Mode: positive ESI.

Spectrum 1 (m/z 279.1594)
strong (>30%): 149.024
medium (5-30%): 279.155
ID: [M+H]+ of C16H22O4; a weak lead is Dibutyl phthalate, CCCCOC(=O)c1ccccc1C(=O)OCCCC or something close to it. Eluted at 6.3 min.
Chance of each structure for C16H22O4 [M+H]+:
Dibutyl phthalate, CCCCOC(=O)c1ccccc1C(=O)OCCCC 52%
Diisobutyl phthalate, CC(C)COC(=O)c1ccccc1C(=O)OCC(C)C 4%
Octyl hydrogen phthalate, CCCCCCCCOC(=O)c1ccccc1C(=O)O 4%
none of these 40%
Assigned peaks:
149.024: C8H5O3+

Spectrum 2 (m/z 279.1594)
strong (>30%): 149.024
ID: [M+H]+ of C16H22O4; a weak lead is Dibutyl phthalate, CCCCOC(=O)c1ccccc1C(=O)OCCCC or something close to it. Eluted at 7.1 min.
Chance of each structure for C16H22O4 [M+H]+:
Dibutyl phthalate, CCCCOC(=O)c1ccccc1C(=O)OCCCC 51%
Diisobutyl phthalate, CC(C)COC(=O)c1ccccc1C(=O)OCC(C)C 7%
MEHP, CCCCC(CC)COC(=O)c1ccccc1C(=O)O 5%
none of these 37%
Assigned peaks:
149.024: C8H5O3+

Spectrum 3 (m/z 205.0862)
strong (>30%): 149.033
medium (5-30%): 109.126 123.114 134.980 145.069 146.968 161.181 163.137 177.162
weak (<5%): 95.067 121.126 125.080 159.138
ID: Ion formula probably C12H13O3+. A better scan would help confirm this. Some main peaks are unassigned, so the spectrum may be mixed. Eluted at 7.2 min.

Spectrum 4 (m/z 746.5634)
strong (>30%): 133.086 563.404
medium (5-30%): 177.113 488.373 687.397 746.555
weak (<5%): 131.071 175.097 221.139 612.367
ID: Ion formula probably C37H80NO13+. Eluted at 7.2 min.
Chance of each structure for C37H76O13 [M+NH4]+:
CCCCCCCCCCCCCOCCOCCOCCOCCOCCOCCOCCOCCOCCOCCOCCOCCO 44%
none of these 56%
Assigned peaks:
177.113: C8H17O4+
133.086: C6H13O3+
131.071: C6H11O3+

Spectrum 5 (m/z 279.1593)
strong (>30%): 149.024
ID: [M+H]+ of C16H22O4; a weak lead is Dibutyl phthalate, CCCCOC(=O)c1ccccc1C(=O)OCCCC or something close to it. Eluted at 7.5 min.
Chance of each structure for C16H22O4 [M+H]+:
Dibutyl phthalate, CCCCOC(=O)c1ccccc1C(=O)OCCCC 52%
Diisobutyl phthalate, CC(C)COC(=O)c1ccccc1C(=O)OCC(C)C 7%
MEHP, CCCCC(CC)COC(=O)c1ccccc1C(=O)O 5%
none of these 36%
Assigned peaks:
149.024: C8H5O3+

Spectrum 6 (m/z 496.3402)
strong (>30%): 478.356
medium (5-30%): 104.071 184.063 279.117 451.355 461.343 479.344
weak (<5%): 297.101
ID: Composition C24H51NO7P+; not identified further. A better scan would help confirm this. Some main peaks are unassigned, so the spectrum may be mixed. Eluted at 7.5 min.

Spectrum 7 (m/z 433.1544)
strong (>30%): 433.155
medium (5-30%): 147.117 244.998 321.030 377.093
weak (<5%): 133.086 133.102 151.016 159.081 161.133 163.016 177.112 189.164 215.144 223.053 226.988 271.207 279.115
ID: Tentative formulas, best first: C19H31O7P2+, score 0.45; C24H27NaO4P+, score 0.12. Neutral losses: C4H8 to 377.093. Small ions: 161.133 C12H17+, 147.117 C11H15+, 133.086 C6H13O3+. Eluted at 7.5 min.

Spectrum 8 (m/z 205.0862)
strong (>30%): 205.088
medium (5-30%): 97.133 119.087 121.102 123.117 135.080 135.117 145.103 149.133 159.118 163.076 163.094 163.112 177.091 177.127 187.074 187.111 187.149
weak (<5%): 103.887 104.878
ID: Neutral losses: CO to 177.091, C2H2O to 163.076. Eluted at 7.6 min.

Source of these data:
Instrument: LTQ Velos ETD
Run type: pooled QC
Method: lipidomics LC-MS/MS positive mode
Project: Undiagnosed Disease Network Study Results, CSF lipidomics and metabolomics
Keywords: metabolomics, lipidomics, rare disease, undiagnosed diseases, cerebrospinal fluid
